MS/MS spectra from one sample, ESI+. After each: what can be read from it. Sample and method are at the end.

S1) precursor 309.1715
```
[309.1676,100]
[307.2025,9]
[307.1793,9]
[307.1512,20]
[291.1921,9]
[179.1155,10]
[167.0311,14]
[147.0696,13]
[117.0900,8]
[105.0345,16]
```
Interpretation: Unassigned. RT 3.4 min.

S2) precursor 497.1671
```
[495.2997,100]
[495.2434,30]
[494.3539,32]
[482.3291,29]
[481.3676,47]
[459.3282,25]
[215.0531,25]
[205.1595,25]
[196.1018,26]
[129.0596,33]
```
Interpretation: No annotation. RT 5.0 min.

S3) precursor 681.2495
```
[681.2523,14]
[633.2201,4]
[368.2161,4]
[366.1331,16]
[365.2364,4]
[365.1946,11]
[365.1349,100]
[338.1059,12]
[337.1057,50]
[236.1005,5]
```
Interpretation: Candidate ion formulas, none certain: C31H41N2O15+, score 0.23. RT 3.5 min.

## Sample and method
Source: Homo sapiens
Mass spectrometer: maXis
Material: feces
Study: Danone fermentation study
Accession: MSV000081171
